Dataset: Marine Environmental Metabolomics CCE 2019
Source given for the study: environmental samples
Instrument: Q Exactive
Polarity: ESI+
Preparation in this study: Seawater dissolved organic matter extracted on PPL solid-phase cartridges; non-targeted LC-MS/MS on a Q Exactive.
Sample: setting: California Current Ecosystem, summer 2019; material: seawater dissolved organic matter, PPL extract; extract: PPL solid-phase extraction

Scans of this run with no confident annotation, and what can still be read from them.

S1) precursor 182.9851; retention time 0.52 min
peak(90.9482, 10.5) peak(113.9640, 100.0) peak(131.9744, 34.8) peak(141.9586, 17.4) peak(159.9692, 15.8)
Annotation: Reads as inorganic or metal-containing ion.

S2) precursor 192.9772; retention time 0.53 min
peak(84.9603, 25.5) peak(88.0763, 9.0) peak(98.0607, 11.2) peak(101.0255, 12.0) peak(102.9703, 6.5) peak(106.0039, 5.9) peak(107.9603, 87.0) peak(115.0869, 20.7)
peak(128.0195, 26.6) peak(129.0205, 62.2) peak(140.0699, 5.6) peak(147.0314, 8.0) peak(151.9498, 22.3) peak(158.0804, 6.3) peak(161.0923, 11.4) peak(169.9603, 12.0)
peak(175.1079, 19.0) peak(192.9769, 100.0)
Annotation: Likely calcium adduct ion: CaC3H4N3O3Na+.

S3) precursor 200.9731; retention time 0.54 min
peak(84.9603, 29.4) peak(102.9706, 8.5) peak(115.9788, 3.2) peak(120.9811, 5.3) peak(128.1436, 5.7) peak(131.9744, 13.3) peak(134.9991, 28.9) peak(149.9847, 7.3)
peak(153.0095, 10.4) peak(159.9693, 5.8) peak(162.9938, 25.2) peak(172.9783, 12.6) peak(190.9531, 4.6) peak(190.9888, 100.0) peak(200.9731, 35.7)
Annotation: Likely calcium adduct ion: CaC8H3NO3+.

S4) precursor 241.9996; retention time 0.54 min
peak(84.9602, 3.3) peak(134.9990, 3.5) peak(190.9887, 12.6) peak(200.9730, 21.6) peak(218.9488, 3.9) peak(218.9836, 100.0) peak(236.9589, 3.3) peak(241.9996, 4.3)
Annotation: Reads as inorganic or metal-containing ion.

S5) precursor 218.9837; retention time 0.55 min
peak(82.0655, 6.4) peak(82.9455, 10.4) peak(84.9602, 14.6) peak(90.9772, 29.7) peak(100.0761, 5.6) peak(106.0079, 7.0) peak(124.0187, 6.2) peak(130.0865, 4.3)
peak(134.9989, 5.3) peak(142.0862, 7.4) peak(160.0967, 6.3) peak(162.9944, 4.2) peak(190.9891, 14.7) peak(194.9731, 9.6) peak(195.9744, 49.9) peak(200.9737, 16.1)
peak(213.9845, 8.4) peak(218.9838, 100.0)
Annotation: Reads as inorganic or metal-containing ion.

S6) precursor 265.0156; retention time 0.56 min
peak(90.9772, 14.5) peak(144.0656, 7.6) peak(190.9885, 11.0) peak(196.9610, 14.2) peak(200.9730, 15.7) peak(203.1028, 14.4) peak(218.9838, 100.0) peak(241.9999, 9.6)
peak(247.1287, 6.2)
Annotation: Reads as metal adduct ion.

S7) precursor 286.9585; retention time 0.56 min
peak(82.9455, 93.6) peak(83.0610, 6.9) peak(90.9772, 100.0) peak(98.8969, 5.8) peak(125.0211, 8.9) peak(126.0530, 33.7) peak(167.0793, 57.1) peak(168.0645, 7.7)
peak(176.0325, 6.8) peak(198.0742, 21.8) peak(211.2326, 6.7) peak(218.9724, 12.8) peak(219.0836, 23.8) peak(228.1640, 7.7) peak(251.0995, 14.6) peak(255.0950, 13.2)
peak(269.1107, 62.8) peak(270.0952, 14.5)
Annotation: Reads as inorganic or metal-containing ion. This scan alone may not settle the call.

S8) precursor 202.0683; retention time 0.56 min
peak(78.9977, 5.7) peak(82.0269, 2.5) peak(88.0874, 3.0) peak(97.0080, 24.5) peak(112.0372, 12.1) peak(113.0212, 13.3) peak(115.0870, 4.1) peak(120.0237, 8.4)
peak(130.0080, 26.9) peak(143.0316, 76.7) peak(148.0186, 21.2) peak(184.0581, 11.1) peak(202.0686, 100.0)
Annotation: Tentatively Glucosamine, NC1C(O)OC(CO)C(O)C1O (C6H13NO5, [M+Na]+).
Candidates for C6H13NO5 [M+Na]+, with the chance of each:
- Glucosamine, NC1C(O)OC(CO)C(O)C1O 0.59
- 2-amino-3,4,5,6-tetrahydroxyhexanal, NC(C=O)C(O)C(O)C(O)CO 0.10
- other 0.31
Peak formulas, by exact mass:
- m/z 202.0686 precursor
- m/z 184.0581 C6H11NNaO4+
- m/z 143.0316 C4H8NaO4+
- m/z 113.0212 C3H6NaO3+
- m/z 112.0372 C3H7NNaO2+
